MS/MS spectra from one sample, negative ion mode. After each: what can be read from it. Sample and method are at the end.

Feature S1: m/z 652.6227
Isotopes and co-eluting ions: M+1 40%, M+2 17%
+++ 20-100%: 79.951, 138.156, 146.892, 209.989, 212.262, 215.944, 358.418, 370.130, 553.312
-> Ion formula probably C41H82NO4-. This ion alone may not settle the call. Some main peaks are unassigned, so the spectrum may be mixed. RT = 626 s CE 35.

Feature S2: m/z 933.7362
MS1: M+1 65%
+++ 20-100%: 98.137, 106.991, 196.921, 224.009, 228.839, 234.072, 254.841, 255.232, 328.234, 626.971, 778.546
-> Ion formula probably C56H101O10-. A better scan would help confirm this. Some main peaks are unassigned, so the spectrum may be mixed. RT = 631 s CE 35.

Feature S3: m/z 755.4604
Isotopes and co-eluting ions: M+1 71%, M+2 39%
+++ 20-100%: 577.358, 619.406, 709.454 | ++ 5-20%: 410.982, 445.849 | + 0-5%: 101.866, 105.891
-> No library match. Candidate ion formulas, none certain: C37H73O11P2- (82% of fragment height); C38H73ClO10P- (82% of fragment height). Mass differences fit CH2O2 to 709.454. RT = 624 s CE 35.

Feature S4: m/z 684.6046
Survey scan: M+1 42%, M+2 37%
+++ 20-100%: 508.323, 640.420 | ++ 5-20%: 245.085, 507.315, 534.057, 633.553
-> Composition C42H83ClNO3-; not identified further. This ion alone may not settle the call. Some main peaks are unassigned, so the spectrum may be mixed. RT = 625 s CE 35.

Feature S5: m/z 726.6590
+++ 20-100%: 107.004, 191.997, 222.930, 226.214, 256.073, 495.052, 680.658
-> Probably Cer 43:0;O3, C43H87NO4, as [M+HCOO]-. Some main peaks are unassigned, so the spectrum may be mixed. RT = 628 s CE 35.

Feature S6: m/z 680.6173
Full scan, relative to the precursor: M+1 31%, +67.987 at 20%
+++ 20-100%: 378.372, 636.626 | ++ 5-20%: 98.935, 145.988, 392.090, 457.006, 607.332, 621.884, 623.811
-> Ion formula probably C42H82NO5-. Confidence 0.69. RT = 621 s CE 35.
Peaks:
  m/z 378.372 C25H48NO-
  m/z 636.626 C41H82NO3-

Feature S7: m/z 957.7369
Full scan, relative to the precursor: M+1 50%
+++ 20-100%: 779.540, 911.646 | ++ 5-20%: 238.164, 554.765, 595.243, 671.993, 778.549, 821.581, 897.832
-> Ion formula probably C56H100F3O8-. This ion alone may not settle the call. Some main peaks are unassigned, so the spectrum may be mixed. RT = 627 s CE 35.

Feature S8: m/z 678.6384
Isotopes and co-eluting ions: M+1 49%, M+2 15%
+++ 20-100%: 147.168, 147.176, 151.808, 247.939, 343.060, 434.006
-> Ion formula probably C43H84NO4-. A better scan would help confirm this. RT = 631 s CE 35.

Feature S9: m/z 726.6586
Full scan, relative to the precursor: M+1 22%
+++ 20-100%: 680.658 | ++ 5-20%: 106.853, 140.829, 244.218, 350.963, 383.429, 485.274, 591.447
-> A weak lead: Cer 43:0;O3, C43H87NO4, [M+HCOO]-. Confidence 0.69. RT = 622 s CE 35.
Peaks:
  m/z 680.658 C43H86NO4-

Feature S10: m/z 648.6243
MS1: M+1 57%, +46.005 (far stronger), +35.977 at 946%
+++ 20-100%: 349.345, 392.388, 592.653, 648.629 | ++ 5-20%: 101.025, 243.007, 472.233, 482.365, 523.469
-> Likely formula C42H83NO3 ([M-H]-, ion C42H82NO3-). This ion alone may not settle the call. Confidence 0.81. RT = 629 s CE 35.
Peaks:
  m/z 101.025 C4H5O3-
  m/z 349.345 C24H45O-
  m/z 392.388 C26H50NO-
  m/z 648.629 C42H82NO3- precursor

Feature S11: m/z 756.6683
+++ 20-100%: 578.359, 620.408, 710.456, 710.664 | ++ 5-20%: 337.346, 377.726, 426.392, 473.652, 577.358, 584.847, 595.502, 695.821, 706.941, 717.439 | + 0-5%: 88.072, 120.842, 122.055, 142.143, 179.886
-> Composition C45H90NO7-; not identified further. A better scan would help confirm this. Some main peaks are unassigned, so the spectrum may be mixed. The spectrum may be mixed. RT = 624 s CE 35.

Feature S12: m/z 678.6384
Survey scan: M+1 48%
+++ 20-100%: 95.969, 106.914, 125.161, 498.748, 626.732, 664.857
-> Reads as inorganic or metal-containing ion. Confidence 0.65. RT = 624 s CE 35.

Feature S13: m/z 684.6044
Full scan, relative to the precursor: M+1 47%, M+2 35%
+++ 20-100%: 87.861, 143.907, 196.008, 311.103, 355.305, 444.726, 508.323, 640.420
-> Ion formula probably C42H83ClNO3-. This ion alone may not settle the call. Some main peaks are unassigned, so the spectrum may be mixed. RT = 631 s CE 35.

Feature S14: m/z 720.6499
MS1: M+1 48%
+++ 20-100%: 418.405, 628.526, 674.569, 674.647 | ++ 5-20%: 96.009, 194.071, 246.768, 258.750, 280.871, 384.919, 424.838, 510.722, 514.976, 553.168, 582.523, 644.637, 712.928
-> Composition C45H86NO5-; not identified further. Some main peaks are unassigned, so the spectrum may be mixed. RT = 621 s CE 35.

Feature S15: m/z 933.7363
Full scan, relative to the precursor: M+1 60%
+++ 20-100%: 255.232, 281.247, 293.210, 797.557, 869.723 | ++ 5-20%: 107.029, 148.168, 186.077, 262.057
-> Ion formula probably C56H101O10-. RT = 628 s CE 35.
Peaks:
  m/z 255.232 C16H31O2-
  m/z 281.247 C18H33O2-
  m/z 293.210 C18H29O3-
  m/z 869.723 C55H97O7-

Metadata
Species: Homo sapiens
MS platform: Obitrap ID-X Tribrid
Time: 2-10 days (fresh, pre-placement)
Decomposition stage: Fresh
Method: HILIC, negative ESI, metabolomics
Clinical group: deceased body donor
Material: tibial bone
Dataset: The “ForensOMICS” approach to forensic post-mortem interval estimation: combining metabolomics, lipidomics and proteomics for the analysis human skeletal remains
